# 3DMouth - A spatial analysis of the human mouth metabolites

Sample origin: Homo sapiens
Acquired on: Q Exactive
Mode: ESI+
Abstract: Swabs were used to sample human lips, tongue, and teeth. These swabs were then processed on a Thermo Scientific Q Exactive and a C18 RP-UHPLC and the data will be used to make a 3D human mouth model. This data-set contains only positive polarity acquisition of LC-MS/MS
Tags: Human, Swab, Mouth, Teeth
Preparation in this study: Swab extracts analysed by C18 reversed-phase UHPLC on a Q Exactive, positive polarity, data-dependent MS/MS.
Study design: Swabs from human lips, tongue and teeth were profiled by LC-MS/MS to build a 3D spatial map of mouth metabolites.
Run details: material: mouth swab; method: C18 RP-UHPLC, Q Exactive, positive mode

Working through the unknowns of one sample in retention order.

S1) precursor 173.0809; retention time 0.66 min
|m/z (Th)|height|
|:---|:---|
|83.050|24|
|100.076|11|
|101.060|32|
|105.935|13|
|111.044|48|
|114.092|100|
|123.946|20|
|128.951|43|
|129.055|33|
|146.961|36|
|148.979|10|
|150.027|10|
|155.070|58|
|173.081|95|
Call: Ion formula C8H13O4+; adduct and structure open. This scan alone may not settle the call.

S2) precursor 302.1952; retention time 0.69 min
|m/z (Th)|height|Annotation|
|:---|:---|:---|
|81.071|5|C6H9+|
|102.092|82|C5H12NO+|
|103.096|5||
|114.092|100|C6H12NO+|
|115.096|6||
|123.117|21|C9H15+|
|128.109|6|C7H14NO+|
|158.118|34|C8H16NO2+|
|172.097|7|C8H14NO3+|
|172.136|6||
|226.897|6||
|302.196|57|C15H28NO5+ precursor|
Call: Likely formula C15H27NO5 ([M+H]+, ion C15H28NO5+). This scan alone may not settle the call. Estimated probability 0.77.
Candidates for C15H27NO5 [M+H]+, with the chance of each: CC1(C)CC(O)CC(C)(C)N1CCOC(=O)CCC(=O)O 0.42 | none of these 0.58

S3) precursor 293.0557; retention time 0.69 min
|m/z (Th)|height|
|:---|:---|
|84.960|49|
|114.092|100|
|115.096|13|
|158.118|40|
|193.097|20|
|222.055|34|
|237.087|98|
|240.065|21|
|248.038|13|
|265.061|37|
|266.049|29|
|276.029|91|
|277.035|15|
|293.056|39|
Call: Probably not a sample metabolite as such: iron adduct ion, FeC10H18N2O3Na+. This scan alone may not settle the call. Estimated probability 0.77.

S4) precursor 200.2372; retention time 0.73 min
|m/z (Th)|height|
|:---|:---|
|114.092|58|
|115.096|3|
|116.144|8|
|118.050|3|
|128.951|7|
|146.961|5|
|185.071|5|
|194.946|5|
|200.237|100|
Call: Ion formula probably C13H30N+.

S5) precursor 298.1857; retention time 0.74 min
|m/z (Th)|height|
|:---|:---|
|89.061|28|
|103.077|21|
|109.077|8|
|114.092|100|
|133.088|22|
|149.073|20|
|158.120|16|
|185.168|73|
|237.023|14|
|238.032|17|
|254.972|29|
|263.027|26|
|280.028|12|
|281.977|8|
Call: Ion formula probably C12H28NO7+. Much of the strong signal is not assigned to this ion.

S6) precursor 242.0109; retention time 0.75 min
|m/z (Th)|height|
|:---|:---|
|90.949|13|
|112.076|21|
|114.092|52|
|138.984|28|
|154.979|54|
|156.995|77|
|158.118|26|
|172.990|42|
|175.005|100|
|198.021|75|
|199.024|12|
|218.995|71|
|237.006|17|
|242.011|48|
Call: Probably not a sample metabolite as such: iron adduct ion, FeC8H12NO4+. Estimated probability 0.91.

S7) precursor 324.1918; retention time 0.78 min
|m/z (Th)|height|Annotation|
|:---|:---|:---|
|114.092|100|C6H12NO+|
|115.095|6||
|158.118|12|C8H16NO2+|
|176.129|4|C8H18NO3+|
|193.097|8|C10H13N2O2+|
|262.015|5||
|280.025|5||
|324.192|60|C16H26N3O4+ precursor|
Call: Likely formula C16H25N3O4 ([M+H]+, ion C16H26N3O4+). Estimated probability 0.89.

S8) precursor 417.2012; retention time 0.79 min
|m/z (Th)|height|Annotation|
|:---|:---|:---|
|114.092|57|C6H12NO+|
|149.073|9|C8H9N2O+|
|155.072|8||
|158.118|19|C8H16NO2+|
|173.081|12||
|192.077|100|C9H10N3O2+|
|193.083|10||
|209.103|57|C9H13N4O2+|
|210.109|8||
|289.041|14|C9H5N8O4+|
Call: Ion formula probably C18H25N8O4+. Another ion of the same compound would help confirm this. Estimated probability 0.75.

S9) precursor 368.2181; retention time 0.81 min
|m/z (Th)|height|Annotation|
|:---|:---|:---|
|114.092|19|C6H12NO+|
|115.096|1||
|121.078|3|C7H9N2+|
|132.104|3|C6H14NO2+|
|149.073|4|C8H9N2O+|
|158.117|6|C8H16NO2+|
|176.131|3||
|193.097|28|C10H13N2O2+|
|194.101|4||
|220.158|2||
|324.195|2|C16H26N3O4+ loss of C2H4O|
|368.218|100|C18H30N3O5+ precursor|
Call: Ion formula probably C18H30N3O5+. Estimated probability 0.59.

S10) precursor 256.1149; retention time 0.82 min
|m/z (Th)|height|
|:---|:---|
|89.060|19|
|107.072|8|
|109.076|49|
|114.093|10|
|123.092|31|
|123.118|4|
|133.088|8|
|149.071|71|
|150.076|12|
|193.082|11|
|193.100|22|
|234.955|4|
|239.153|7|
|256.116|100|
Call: Ion formula probably C10H19NNaO5+. This scan alone may not settle the call. Much of the strong signal is not assigned to this ion.

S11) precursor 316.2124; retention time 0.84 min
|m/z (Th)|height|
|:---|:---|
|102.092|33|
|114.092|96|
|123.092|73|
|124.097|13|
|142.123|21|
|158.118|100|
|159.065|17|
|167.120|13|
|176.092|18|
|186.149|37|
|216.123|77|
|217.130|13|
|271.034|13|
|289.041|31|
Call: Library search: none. Formula candidates: C16H30NO5+ (score 0.53, explains 64%). Top candidate: [M+H]+ of C16H29NO5. Assuming C16H30NO5+: fragment formulas: 216.123 C10H18NO4+, 186.149 C10H20NO2+, 176.092 C7H14NO4+, 159.065 C7H11O4+, 158.118 C8H16NO2+, 142.123 C8H16NO+, 114.092 C6H12NO+, 102.092 C5H12NO+.

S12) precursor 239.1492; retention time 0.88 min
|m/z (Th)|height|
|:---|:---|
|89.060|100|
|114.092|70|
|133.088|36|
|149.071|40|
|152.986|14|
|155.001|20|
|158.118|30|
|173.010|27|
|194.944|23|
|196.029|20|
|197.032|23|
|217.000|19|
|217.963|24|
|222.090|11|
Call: Ion formula C10H23O6+; adduct and structure open. This scan alone may not settle the call. Much of the strong signal is not assigned to this ion.

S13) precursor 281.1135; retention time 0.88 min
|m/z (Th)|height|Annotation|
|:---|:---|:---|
|88.077|31|C4H10NO+|
|89.060|41|C4H9O2+|
|107.071|32|C4H11O3+|
|114.092|24|C6H12NO+|
|149.073|17||
|175.051|24|C9H7N2O2+|
|175.089|12|C10H11N2O+|
|193.100|58||
|203.022|22||
|219.076|100|C11H11N2O3+ loss of C2H6O2|
|220.083|11||
|221.036|13||
|237.088|36|C11H13N2O4+ loss of C2H4O|
|259.998|34||
Call: Ion formula probably C13H17N2O5+. This scan alone may not settle the call. Estimated probability 0.72.
Candidates for C13H18N2O6 [M+H-H2O]+, with the chance of each: Cc1ccc(NC(=O)OCCO)cc1NC(=O)OCCO 0.16 | none of these 0.84

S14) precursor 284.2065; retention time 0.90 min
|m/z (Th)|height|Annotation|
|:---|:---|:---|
|89.060|37|C4H9O2+|
|114.092|100||
|115.096|7||
|133.086|24|C6H13O3+|
|158.117|49||
|170.156|6|C10H20NO+|
|219.076|10||
|239.149|47|C10H23O6+ loss of C2H7N|
|240.157|7||
Call: Ion formula probably C12H30NO6+. This scan alone may not settle the call. Estimated probability 0.78.

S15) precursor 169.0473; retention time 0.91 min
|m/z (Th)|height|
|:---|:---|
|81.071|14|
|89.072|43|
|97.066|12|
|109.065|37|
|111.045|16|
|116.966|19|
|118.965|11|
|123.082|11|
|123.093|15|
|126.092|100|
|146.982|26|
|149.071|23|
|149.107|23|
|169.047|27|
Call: Ion formula probably C6H10NaO4+. Much of the strong signal is not assigned to this ion.
